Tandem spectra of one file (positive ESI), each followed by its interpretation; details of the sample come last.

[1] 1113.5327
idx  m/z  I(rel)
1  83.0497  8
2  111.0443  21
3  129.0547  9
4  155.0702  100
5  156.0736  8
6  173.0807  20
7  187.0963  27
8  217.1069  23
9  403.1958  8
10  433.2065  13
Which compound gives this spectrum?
Best ion formula, uncertain: C51H85O26+. Confidence 0.51. Observed at 344 s.
Fragment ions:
433.2065: C20H33O10+
403.1958: C19H31O9+
187.0963: C9H15O4+
129.0547: C6H9O3+
111.0443: C6H7O2+
83.0497: C5H7O+

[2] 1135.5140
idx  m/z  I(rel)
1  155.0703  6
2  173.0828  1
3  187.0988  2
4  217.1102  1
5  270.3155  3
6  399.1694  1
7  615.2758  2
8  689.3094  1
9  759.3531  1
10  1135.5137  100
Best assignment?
No annotation. Observed at 344 s.

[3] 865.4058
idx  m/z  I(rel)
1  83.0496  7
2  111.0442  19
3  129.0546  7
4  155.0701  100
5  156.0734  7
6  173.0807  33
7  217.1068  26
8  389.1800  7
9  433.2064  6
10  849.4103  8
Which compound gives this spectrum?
Likely formula C40H64O20 ([M+H]+, ion C40H65O20+). Confidence 0.81. Observed at 346 s.
Candidates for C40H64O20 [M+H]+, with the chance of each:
O=C1CCCCC(=O)OCCOCCOC(=O)CCCCC(=O)OCCOCCOC(=O)CCCCC(=O)OCCOCCOC(=O)CCCCC(=O)OCCOCCO1 (in silico): 0.20
other: 0.80
Fragment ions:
433.2064: C20H33O10+
389.1800: C18H29O9+
129.0546: C6H9O3+
111.0442: C6H7O2+
83.0496: C5H7O+

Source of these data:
Organism: Homo sapiens
Mass spectrometer: Q Exactive
Preparation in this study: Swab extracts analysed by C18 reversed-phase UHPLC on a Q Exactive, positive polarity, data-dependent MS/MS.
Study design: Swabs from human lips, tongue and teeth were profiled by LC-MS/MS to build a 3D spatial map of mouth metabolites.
Material: mouth swab
Method: C18 RP-UHPLC, Q Exactive, positive mode
Study: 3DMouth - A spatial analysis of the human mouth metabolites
